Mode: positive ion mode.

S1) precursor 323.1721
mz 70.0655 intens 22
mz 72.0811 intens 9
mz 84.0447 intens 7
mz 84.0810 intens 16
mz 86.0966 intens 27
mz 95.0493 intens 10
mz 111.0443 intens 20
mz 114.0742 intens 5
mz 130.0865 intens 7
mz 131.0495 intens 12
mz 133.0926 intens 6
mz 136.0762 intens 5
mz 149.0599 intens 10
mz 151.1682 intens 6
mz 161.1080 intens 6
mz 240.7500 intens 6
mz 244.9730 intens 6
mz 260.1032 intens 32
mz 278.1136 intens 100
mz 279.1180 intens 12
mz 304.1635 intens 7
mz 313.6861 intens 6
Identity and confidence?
Precursor loses C2H7N to 278.1136. By mass alone: 161.1080 C10H13N2+, 136.0762 C8H10NO+, 130.0865 C6H12NO2+, 111.0443 C6H7O2+, 95.0493 C6H7O+, 86.0966 C5H12N+, 84.0810 C5H10N+, 84.0447 C4H6NO+, 72.0811 C4H10N+, 70.0655 C4H8N+. Often a marker: 86.0966 (leucine or isoleucine immonium), 84.0810 (lysine or pipecolate immonium), 70.0655 (proline immonium); isomers are possible. Eluted at 1.9 min.

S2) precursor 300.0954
mz 57.0703 intens 3 = C4H9+
mz 70.0655 intens 15 = C4H8N+
mz 72.0812 intens 4 = C4H10N+
mz 84.0447 intens 7 = C4H6NO+
mz 84.0810 intens 5 = C5H10N+
mz 86.0965 intens 41 = C5H12N+
mz 89.0599 intens 8 = C4H9O2+
mz 91.8894 intens 3
mz 95.0857 intens 6 = C7H11+
mz 112.1123 intens 4
mz 116.0707 intens 16 = C5H10NO2+
mz 129.0662 intens 12 = C5H9N2O2+
mz 130.0865 intens 4 = C6H12NO2+
mz 154.1230 intens 3
mz 156.1022 intens 4
mz 157.1338 intens 7
mz 197.1290 intens 21
mz 198.1319 intens 4
mz 225.1240 intens 4
mz 250.8646 intens 3
mz 284.1855 intens 8
mz 300.0953 intens 100 = precursor
Annotation?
Likely formula C13H15N3O4 ([M+Na]+, ion C13H15N3NaO4+). Another ion of the same compound would help confirm this. Eluted at 1.8 min.

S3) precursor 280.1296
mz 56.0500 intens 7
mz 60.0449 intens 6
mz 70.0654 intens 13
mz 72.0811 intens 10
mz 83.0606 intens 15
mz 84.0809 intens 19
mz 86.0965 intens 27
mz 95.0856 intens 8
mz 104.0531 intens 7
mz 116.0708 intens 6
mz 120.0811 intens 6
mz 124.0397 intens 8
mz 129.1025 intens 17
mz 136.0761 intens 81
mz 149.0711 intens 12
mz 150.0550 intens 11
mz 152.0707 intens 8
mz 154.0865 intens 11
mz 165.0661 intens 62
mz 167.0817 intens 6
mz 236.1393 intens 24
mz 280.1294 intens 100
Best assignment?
Precursor loses CO2 to 236.1393. By mass alone: 167.0817 C8H11N2O2+, 154.0865 C8H12NO2+, 152.0707 C8H10NO2+, 136.0761 C8H10NO+, 129.1025 C6H13N2O+, 124.0397 C6H6NO2+, 120.0811 C8H10N+, 116.0708 C5H10NO2+, 95.0856 C7H11+, 86.0965 C5H12N+, 84.0809 C5H10N+, 83.0606 C4H7N2+, 72.0811 C4H10N+, 70.0654 C4H8N+, 60.0449 C2H6NO+, 56.0500 C3H6N+. Often a marker: 136.0761 (tyrosine immonium), 86.0965 (leucine or isoleucine immonium), 84.0809 (lysine or pipecolate immonium); isomers are possible. Ranked ion formulas (unconfirmed): C13H18N3O4+ (97% of fragment height). Eluted at 2.2 min.

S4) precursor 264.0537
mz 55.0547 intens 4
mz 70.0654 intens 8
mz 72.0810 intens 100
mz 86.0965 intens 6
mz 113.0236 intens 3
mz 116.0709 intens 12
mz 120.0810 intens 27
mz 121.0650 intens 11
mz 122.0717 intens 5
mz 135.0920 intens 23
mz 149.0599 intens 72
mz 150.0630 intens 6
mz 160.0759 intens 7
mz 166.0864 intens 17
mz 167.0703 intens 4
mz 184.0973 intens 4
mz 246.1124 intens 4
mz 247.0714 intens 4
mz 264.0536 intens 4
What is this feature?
By mass alone: 166.0864 C9H12NO2+, 122.0717 C6H8N3+, 121.0650 C8H9O+, 120.0810 C8H10N+, 116.0709 C5H10NO2+, 86.0965 C5H12N+, 72.0810 C4H10N+, 70.0654 C4H8N+. Often a marker: 120.0810 (phenylalanine immonium); isomers are possible. Ranked ion formulas (unconfirmed): C9H14NO6S+ (64% of fragment height); C12H11ClN3O2+ (70% of fragment height). Eluted at 2.1 min.

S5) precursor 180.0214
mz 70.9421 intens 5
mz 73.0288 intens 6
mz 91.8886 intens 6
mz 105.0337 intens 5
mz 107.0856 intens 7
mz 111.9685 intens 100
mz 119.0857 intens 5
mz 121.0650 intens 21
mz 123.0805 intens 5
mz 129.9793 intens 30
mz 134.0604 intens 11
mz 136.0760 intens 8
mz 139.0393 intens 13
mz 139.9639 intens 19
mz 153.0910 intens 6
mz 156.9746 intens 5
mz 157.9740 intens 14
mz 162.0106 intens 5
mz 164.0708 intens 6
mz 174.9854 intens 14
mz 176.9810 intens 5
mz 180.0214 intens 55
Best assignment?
No annotation. Eluted at 2.0 min.

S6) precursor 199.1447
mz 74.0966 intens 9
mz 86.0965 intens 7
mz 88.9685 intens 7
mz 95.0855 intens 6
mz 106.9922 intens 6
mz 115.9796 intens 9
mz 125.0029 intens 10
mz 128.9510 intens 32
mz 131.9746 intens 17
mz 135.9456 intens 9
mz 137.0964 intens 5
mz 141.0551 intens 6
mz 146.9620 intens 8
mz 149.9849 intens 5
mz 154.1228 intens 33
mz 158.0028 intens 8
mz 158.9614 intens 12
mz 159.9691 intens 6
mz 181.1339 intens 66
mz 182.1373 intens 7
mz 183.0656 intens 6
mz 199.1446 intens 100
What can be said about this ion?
Tentative composition C10H19N2O2+. The call may need more than this one scan. Eluted at 1.9 min.

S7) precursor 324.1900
mz 70.0654 intens 26 = C4H8N+
mz 72.0810 intens 37 = C4H10N+
mz 74.0603 intens 15 = C3H8NO+
mz 84.0446 intens 11 = C4H6NO+
mz 84.0809 intens 31 = C5H10N+
mz 86.0965 intens 30 = C5H12N+
mz 116.0709 intens 12 = C5H10NO2+
mz 120.0809 intens 15 = C8H10N+
mz 129.1024 intens 22 = C6H13N2O+
mz 130.0865 intens 12 = C6H12NO2+
mz 187.1445 intens 12 = C9H19N2O2+
mz 192.1023 intens 50 = C11H14NO2+
mz 205.0174 intens 34
mz 210.1127 intens 16 = C11H16NO3+
mz 211.1057 intens 26 = C8H16N2NaO3+
mz 223.0279 intens 100
mz 241.0382 intens 25
mz 255.1338 intens 22 = C12H19N2O4+ loss of C2H8NNa
mz 280.1656 intens 24
mz 302.9848 intens 57
mz 320.9947 intens 22
mz 324.1905 intens 50 = precursor
Which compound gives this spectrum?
Likely formula C14H27N3O4 ([M+Na]+, ion C14H27N3NaO4+). This scan alone may not settle the call. Eluted at 2.1 min.

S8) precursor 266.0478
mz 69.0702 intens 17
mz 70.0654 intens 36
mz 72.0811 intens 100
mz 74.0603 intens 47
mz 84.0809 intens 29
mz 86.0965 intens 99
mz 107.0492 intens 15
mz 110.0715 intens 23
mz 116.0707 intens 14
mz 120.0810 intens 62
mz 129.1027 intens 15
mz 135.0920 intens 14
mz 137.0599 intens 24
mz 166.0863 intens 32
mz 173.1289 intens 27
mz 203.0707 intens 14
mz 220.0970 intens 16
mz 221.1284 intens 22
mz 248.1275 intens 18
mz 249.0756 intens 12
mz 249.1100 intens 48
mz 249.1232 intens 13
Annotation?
By mass alone: 137.0599 C8H9O2+, 120.0810 C8H10N+, 107.0492 C7H7O+, 70.0654 C4H8N+, 69.0702 C5H9+. Often a marker: 120.0810 (phenylalanine immonium), 70.0654 (proline immonium); isomers are possible. Ranked ion formulas (unconfirmed): C12H12NO4S+ (66% of fragment height). Eluted at 2.1 min.

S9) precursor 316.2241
mz 62.0604 intens 5 = C2H8NO+
mz 70.0654 intens 6 = C4H8N+
mz 72.0811 intens 13 = C4H10N+
mz 81.0700 intens 6 = C6H9+
mz 84.0809 intens 8 = C5H10N+
mz 86.0965 intens 85 = C5H12N+
mz 87.0998 intens 4
mz 102.0914 intens 100 = C5H12NO+
mz 103.0949 intens 6
mz 116.0707 intens 7 = C5H10NO2+
mz 123.1170 intens 22 = C9H15+
mz 128.1073 intens 5 = C7H14NO+
mz 129.1025 intens 5 = C6H13N2O+
mz 159.1128 intens 53 = C7H15N2O2+
mz 166.1227 intens 4
mz 173.1289 intens 9 = C8H17N2O2+
mz 187.1081 intens 15 = C8H15N2O3+
mz 199.1809 intens 30 = C11H23N2O+
mz 200.1845 intens 5
mz 203.1393 intens 5 = C9H19N2O3+
mz 227.1753 intens 12 = C12H23N2O2+ loss of C3H7NO2
mz 300.1811 intens 8
Identity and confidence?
Tentative composition C15H30N3O4+. This scan alone may not settle the call. Eluted at 2.0 min.

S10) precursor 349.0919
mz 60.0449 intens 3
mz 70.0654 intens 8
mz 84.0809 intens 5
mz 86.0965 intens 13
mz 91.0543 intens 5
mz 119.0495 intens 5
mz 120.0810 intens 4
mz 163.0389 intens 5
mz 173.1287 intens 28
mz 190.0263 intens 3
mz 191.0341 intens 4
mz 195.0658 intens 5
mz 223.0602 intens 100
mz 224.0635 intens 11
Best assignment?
By mass alone: 173.1287 C8H17N2O2+, 86.0965 C5H12N+, 84.0809 C5H10N+, 70.0654 C4H8N+. Eluted at 2.0 min.

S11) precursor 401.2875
mz 60.0561 intens 9
mz 70.0655 intens 100 = C4H8N+
mz 71.0494 intens 6 = C4H7O+
mz 71.0689 intens 6
mz 72.0811 intens 20 = C4H10N+
mz 84.0809 intens 14 = C5H10N+
mz 86.0965 intens 38 = C5H12N+
mz 110.0713 intens 6 = C5H8N3+
mz 112.0871 intens 17 = C5H10N3+
mz 115.0868 intens 7 = C5H11N2O+
mz 129.1025 intens 25 = C6H13N2O+
mz 130.0863 intens 5 = C6H12NO2+
mz 157.1085 intens 10 = C6H13N4O+
mz 173.1287 intens 11 = C8H17N2O2+
mz 183.1497 intens 8 = C10H19N2O+
mz 187.1080 intens 10 = C8H15N2O3+
mz 215.1391 intens 14 = C10H19N2O3+
mz 225.1710 intens 15 = C11H21N4O+
mz 229.1546 intens 19 = C11H21N2O3+
mz 271.1767 intens 7 = C12H23N4O3+
mz 288.2029 intens 16 = C12H26N5O3+
mz 401.2875 intens 49 = precursor
What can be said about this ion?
Likely formula C18H36N6O4 ([M+H]+, ion C18H37N6O4+). Likely class: Polypeptides. Eluted at 1.9 min.
Possible structures for C18H36N6O4 [M+H]+ (probability): Arg-Ile-Ile, CCC(C)C(NC(=O)C(NC(=O)C(N)CCCN=C(N)N)C(C)CC)C(=O)O 8%; Arg-Ile-Leu, CCC(C)C(NC(=O)C(N)CCCN=C(N)N)C(=O)NC(CC(C)C)C(=O)O 4%; Arg-Leu-Ile, CCC(C)C(NC(=O)C(CC(C)C)NC(=O)C(N)CCCN=C(N)N)C(=O)O 4%; something else 84%

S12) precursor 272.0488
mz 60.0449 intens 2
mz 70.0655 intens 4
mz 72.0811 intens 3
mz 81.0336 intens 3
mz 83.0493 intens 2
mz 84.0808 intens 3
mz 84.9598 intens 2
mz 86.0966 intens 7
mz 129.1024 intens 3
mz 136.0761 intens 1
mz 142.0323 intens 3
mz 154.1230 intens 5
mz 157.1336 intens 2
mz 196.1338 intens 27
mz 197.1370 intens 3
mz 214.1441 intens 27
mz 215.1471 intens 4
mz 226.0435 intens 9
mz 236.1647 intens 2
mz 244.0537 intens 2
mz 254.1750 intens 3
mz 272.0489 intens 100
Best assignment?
Precursor loses CH2O2 to 226.0435. By mass alone: 81.0336 C5H5O+, 70.0655 C4H8N+, 60.0449 C2H6NO+. Eluted at 2.1 min.

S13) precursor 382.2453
mz 65.9019 intens 5
mz 70.0655 intens 22 = C4H8N+
mz 72.0811 intens 21 = C4H10N+
mz 75.9619 intens 5
mz 84.0446 intens 9 = C4H6NO+
mz 84.0809 intens 14 = C5H10N+
mz 86.0966 intens 16 = C5H12N+
mz 110.0714 intens 100 = C5H8N3+
mz 111.0751 intens 7
mz 123.8830 intens 5
mz 130.0868 intens 7 = C6H12NO2+
mz 136.0760 intens 12 = C8H10NO+
mz 138.0666 intens 6 = C6H8N3O+
mz 162.0912 intens 7 = C10H12NO+
mz 178.1344 intens 13 = C10H16N3+
mz 223.1087 intens 7 = C11H15N2O3+
mz 223.1554 intens 37 = C11H19N4O+
mz 251.1504 intens 40 = C12H19N4O2+
mz 382.2446 intens 15 = precursor
Best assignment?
[M+H]+ of C18H31N5O4; a weak lead is CCC(C)C(NC(=O)C(NC(=O)C(N)Cc1cnc[nH]1)C(C)CC)C(=O)O or something close to it. Eluted at 2.0 min.
Possible structures for C18H31N5O4 [M+H]+ (probability): CC(C)CC(NC(=O)C(CC(C)C)NC(=O)C(N)Cc1cnc[nH]1)C(=O)O 16%; CCC(C)C(NC(=O)C(CC(C)C)NC(=O)C(N)Cc1cnc[nH]1)C(=O)O 8%; CCC(C)C(NC(=O)C(NC(=O)C(N)Cc1cnc[nH]1)C(C)CC)C(=O)O 8%; CCC(C)C(NC(=O)C(N)Cc1cnc[nH]1)C(=O)NC(CC(C)C)C(=O)O 6%; something else 62%

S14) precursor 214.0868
mz 70.0654 intens 17
mz 72.0810 intens 10
mz 81.0700 intens 4
mz 86.0965 intens 5
mz 88.0757 intens 9
mz 105.0701 intens 5 = C8H9+
mz 109.0650 intens 4
mz 111.0806 intens 8
mz 123.0807 intens 5
mz 151.0756 intens 5
mz 154.0652 intens 42 = C11H8N+ loss of C2H4O2
mz 154.1228 intens 4
mz 155.0689 intens 5
mz 168.0809 intens 100 = C12H10N+ loss of CH2O2
mz 168.1020 intens 9
mz 169.0762 intens 30
mz 169.0844 intens 10
mz 170.0965 intens 4
mz 172.0757 intens 8 = C11H10NO+ loss of C2H2O
mz 196.0761 intens 6 = C13H10NO+ loss of H2O
mz 196.0974 intens 4
mz 214.0866 intens 25 = precursor
What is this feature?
Tentative composition C13H12NO2+. Eluted at 2.1 min.

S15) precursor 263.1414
mz 56.0500 intens 44 = C3H6N+
mz 61.0111 intens 12 = C2H5S+
mz 74.0603 intens 5 = C3H8NO+
mz 86.0966 intens 9 = C5H12N+
mz 104.0529 intens 100 = C4H10NS+
mz 105.0563 intens 3
mz 106.0487 intens 3
mz 120.0810 intens 31 = C8H10N+
mz 122.0716 intens 7
mz 125.0966 intens 4 = C8H13O+
mz 132.0810 intens 3
mz 132.1023 intens 6 = C6H14NO2+
mz 146.0602 intens 5
mz 188.0712 intens 4
mz 198.1129 intens 4 = C10H16NO3+ loss of CH7NS
mz 204.0660 intens 5
mz 215.1391 intens 10 = C10H19N2O3+ loss of CH4S
mz 246.1492 intens 7
mz 263.1411 intens 11 = precursor
Identity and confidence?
Likely formula C11H22N2O3S ([M+H]+, ion C11H23N2O3S+). Eluted at 1.8 min.
Possible structures for C11H22N2O3S [M+H]+ (probability): methionylisoleucine, CCC(C)C(NC(=O)C(N)CCSC)C(=O)O 30%; Met-Leu, CSCCC(N)C(=O)NC(CC(C)C)C(=O)O 17%; something else 53%

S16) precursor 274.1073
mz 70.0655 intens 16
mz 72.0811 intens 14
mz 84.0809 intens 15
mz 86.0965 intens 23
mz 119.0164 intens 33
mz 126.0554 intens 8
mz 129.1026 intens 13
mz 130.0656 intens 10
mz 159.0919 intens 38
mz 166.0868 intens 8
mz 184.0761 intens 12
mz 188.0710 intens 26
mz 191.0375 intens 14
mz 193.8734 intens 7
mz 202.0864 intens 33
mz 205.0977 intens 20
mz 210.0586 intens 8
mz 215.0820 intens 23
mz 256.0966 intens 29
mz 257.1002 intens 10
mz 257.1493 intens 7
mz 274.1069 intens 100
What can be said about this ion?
Precursor loses H2O to 256.0966. By mass alone: 166.0868 C9H12NO2+, 130.0656 C9H8N+, 129.1026 C6H13N2O+, 126.0554 C6H8NO2+, 86.0965 C5H12N+, 84.0809 C5H10N+, 72.0811 C4H10N+, 70.0655 C4H8N+. Often a marker: 130.0656 (indole methylene), 84.0809 (lysine or pipecolate immonium), 70.0655 (proline immonium); isomers are possible. Eluted at 2.0 min.

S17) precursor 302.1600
mz 72.0811 intens 4 = C4H10N+
mz 84.0446 intens 4 = C4H6NO+
mz 86.0965 intens 21 = C5H12N+
mz 95.0856 intens 5 = C7H11+
mz 119.0857 intens 3 = C9H11+
mz 148.0609 intens 4 = C5H10NO4+
mz 154.1229 intens 5 = C9H16NO+
mz 157.1336 intens 27
mz 166.1229 intens 4 = C10H16NO+
mz 185.1288 intens 7
mz 192.1387 intens 56 = C12H18NO+
mz 193.1422 intens 7
mz 220.1333 intens 19 = C13H18NO2+ loss of CH6O4
mz 238.1438 intens 41 = C13H20NO3+ loss of CH2O2 + H2O
mz 239.1472 intens 5
mz 244.0280 intens 5
mz 256.1544 intens 6 = C13H22NO4+ loss of CH2O2
mz 266.1389 intens 3 = C14H20NO4+ loss of 2 H2O
mz 284.1856 intens 10
mz 286.0376 intens 4
mz 286.1646 intens 7
mz 302.1599 intens 100 = precursor
Annotation?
Tentative composition C14H24NO6+. Eluted at 2.0 min.

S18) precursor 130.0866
mz 71.9296 intens 6
mz 72.9374 intens 17
mz 74.0239 intens 5 = C2H4NO2+ loss of C4H8
mz 78.9972 intens 7
mz 84.0445 intens 45 = C4H6NO+ loss of C2H6O
mz 84.0809 intens 100 = C5H10N+ loss of CH2O2
mz 85.0842 intens 6
mz 86.0965 intens 21 = C5H12N+ loss of CO2
mz 87.0041 intens 22
mz 88.9526 intens 9
mz 89.9399 intens 7
mz 90.9478 intens 5
mz 97.0076 intens 22
mz 102.0221 intens 4
mz 107.9505 intens 12
mz 113.9638 intens 28
mz 120.0237 intens 8
mz 122.0195 intens 4
mz 125.9613 intens 8
mz 130.0865 intens 58 = precursor
What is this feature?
Likely formula C6H11NO2 ([M+H]+, ion C6H12NO2+). Eluted at 1.8 min.

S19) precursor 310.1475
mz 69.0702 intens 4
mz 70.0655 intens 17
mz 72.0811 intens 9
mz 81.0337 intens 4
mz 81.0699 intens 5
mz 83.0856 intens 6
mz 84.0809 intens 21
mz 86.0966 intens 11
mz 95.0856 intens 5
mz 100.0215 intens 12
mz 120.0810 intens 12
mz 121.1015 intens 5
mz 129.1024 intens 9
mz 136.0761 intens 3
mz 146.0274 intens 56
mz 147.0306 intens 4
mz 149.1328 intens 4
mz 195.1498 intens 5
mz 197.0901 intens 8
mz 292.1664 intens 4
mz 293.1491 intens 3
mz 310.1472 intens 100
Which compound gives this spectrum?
Ranked ion formulas (unconfirmed): C16H24NO3S+ (76% of fragment height). Top candidate: [M+H]+ of C16H23NO3S. Assuming C16H24NO3S+: fragment formulas: 149.1328 C11H17+, 146.0274 C5H8NO2S+, 136.0761 C8H10NO+, 121.1015 C9H13+, 120.0810 C8H10N+, 100.0215 C4H6NS+, 95.0856 C7H11+, 86.0966 C5H12N+, 84.0809 C5H10N+, 83.0856 C6H11+, 81.0699 C6H9+, 81.0337 C5H5O+, 72.0811 C4H10N+, 70.0655 C4H8N+, 69.0702 C5H9+. Eluted at 2.0 min.

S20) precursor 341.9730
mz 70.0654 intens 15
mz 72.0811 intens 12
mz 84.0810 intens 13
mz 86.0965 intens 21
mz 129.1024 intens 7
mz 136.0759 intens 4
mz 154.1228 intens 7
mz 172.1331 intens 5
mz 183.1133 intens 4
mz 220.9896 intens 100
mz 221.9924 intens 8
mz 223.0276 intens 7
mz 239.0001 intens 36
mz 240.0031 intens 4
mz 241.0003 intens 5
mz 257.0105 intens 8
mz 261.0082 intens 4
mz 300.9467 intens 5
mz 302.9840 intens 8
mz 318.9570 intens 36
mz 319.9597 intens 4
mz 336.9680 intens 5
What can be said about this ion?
By mass alone: 129.1024 C6H13N2O+, 86.0965 C5H12N+, 84.0810 C5H10N+, 72.0811 C4H10N+, 70.0654 C4H8N+. Often a marker: 86.0965 (leucine or isoleucine immonium); isomers are possible. Eluted at 2.1 min.

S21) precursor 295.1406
mz 70.0654 intens 4 = C4H8N+
mz 84.0807 intens 6 = C5H10N+
mz 86.0965 intens 6 = C5H12N+
mz 90.9767 intens 6
mz 120.0810 intens 5 = C8H10N+
mz 129.1025 intens 6 = C6H13N2O+
mz 136.0761 intens 32 = C8H10NO+
mz 141.0661 intens 5 = C6H9N2O2+
mz 158.9642 intens 4
mz 191.1180 intens 5 = C11H15N2O+
mz 232.9227 intens 4
mz 237.1235 intens 5 = C12H17N2O3+ loss of CH2N2O
mz 260.1031 intens 41 = C13H14N3O3+ loss of H2O + NH3
mz 261.1070 intens 5
mz 278.1136 intens 100 = C13H16N3O4+ loss of NH3
mz 279.1172 intens 20
Best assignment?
Likely formula C13H15N3O4 ([M+NH4]+, ion C13H19N4O4+). This scan alone may not settle the call. Eluted at 1.8 min.

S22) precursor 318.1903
mz 60.0448 intens 3
mz 72.0811 intens 6 = C4H10N+
mz 86.0965 intens 12 = C5H12N+
mz 87.0554 intens 4
mz 111.0442 intens 16 = C6H7O2+
mz 154.1228 intens 23 = C9H16NO+
mz 159.1129 intens 21
mz 166.1228 intens 15 = C10H16NO+
mz 173.1288 intens 27
mz 187.1081 intens 4
mz 196.1337 intens 12 = C11H18NO2+
mz 201.1239 intens 5
mz 246.1489 intens 12 = C15H20NO2+ loss of H8O4
mz 264.1595 intens 25 = C15H22NO3+ loss of 3 H2O
mz 265.1630 intens 5
mz 282.1700 intens 20 = C15H24NO4+ loss of 2 H2O
mz 283.1736 intens 4
mz 300.1806 intens 100 = C15H26NO5+ loss of H2O
mz 301.1841 intens 18
mz 318.1912 intens 32 = precursor
Annotation?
Likely formula C15H27NO6 ([M+H]+, ion C15H28NO6+). This scan alone may not settle the call. Eluted at 2.1 min.
